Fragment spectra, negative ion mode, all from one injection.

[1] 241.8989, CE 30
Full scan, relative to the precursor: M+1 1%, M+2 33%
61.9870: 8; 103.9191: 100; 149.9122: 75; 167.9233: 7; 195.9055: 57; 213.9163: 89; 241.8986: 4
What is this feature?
Reads as inorganic or metal-containing ion. Estimated probability 0.80. Retention time: 794 s.

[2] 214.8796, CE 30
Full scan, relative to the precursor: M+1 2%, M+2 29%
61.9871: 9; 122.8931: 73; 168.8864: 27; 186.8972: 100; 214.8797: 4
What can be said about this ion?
Reads as inorganic or metal-containing ion. Estimated probability 0.80. Retention time: 794 s.

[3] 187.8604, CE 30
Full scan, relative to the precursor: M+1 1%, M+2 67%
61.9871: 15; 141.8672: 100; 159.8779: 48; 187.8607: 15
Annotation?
Reads as inorganic or metal-containing ion. Estimated probability 0.80. Retention time: 795 s.

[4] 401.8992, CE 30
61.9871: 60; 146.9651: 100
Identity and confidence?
Reads as inorganic or metal-containing ion. Estimated probability 0.65. Retention time: 796 s.

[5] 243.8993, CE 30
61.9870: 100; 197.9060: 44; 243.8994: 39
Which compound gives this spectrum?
Reads as inorganic or metal-containing ion. This scan alone may not settle the call. Estimated probability 0.78. Retention time: 796 s.

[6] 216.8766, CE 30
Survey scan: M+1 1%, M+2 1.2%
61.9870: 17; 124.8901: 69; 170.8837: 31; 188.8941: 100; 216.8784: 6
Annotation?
Reads as inorganic or metal-containing ion. Estimated probability 0.80. Retention time: 797 s.

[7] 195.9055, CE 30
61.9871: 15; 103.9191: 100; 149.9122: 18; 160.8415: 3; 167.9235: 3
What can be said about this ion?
Reads as inorganic or metal-containing ion. Estimated probability 0.80. Retention time: 797 s.

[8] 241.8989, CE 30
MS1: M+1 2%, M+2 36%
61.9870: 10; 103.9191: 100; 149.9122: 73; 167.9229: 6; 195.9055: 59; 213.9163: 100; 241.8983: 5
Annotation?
Reads as inorganic or metal-containing ion. Estimated probability 0.80. Retention time: 797 s.

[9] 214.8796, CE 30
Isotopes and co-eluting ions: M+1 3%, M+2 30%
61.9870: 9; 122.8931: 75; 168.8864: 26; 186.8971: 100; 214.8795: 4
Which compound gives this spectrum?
Reads as inorganic or metal-containing ion. Estimated probability 0.80. Retention time: 798 s.

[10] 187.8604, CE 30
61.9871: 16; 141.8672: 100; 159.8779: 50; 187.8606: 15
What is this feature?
Reads as inorganic or metal-containing ion. Estimated probability 0.80. Retention time: 799 s.

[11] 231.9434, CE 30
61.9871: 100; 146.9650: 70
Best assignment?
Reads as inorganic or metal-containing ion. Estimated probability 0.80. Retention time: 799 s.

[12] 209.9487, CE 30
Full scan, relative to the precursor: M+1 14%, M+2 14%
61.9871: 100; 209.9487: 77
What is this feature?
Reads as inorganic or metal-containing ion. Estimated probability 0.65. Retention time: 799 s.

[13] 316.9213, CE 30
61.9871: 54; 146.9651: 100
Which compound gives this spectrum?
Reads as inorganic or metal-containing ion. Estimated probability 0.65. Retention time: 799 s.

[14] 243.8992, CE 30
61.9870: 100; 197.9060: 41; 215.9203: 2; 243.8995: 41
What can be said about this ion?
Reads as inorganic or metal-containing ion. This scan alone may not settle the call. Estimated probability 0.77. Retention time: 800 s.

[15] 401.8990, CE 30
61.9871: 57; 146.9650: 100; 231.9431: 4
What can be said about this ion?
Probably not a sample metabolite as such: salt cluster ion, N5O15Na4-. Estimated probability 0.97. Retention time: 800 s.

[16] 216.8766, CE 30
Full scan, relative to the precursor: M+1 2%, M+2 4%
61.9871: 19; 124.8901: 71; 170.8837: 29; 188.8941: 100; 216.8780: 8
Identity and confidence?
Reads as inorganic or metal-containing ion. Estimated probability 0.80. Retention time: 800 s.

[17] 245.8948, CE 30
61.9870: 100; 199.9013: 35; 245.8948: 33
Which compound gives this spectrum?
Reads as inorganic or metal-containing ion. Estimated probability 0.65. Retention time: 800 s.

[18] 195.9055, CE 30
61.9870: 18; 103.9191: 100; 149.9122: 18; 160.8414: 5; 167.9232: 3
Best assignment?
Reads as inorganic or metal-containing ion. Estimated probability 0.80. Retention time: 801 s.

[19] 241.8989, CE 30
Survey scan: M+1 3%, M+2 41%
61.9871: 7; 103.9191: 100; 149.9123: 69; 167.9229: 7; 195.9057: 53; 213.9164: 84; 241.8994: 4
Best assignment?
Reads as inorganic or metal-containing ion. Estimated probability 0.80. Retention time: 801 s.

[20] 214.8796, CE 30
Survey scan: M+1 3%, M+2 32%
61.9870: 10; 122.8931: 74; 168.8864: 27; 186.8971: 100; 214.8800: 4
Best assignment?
Reads as inorganic or metal-containing ion. Estimated probability 0.80. Retention time: 801 s.

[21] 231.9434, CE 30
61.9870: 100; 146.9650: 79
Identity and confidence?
Reads as inorganic or metal-containing ion. Estimated probability 0.80. Retention time: 802 s.

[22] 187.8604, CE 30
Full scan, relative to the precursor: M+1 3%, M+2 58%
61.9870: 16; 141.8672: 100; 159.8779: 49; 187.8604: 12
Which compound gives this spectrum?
Reads as inorganic or metal-containing ion. Estimated probability 0.80. Retention time: 802 s.

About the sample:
Organism or sample type: Arabidopsis thaliana
Mass spectrometer: Thermo Q Exactive HF hybrid Orbitrap
Material: plant tissue
Method: HILIC amide, negative mode
Dataset: Arabidopsis Nit1 knockout metabolomics
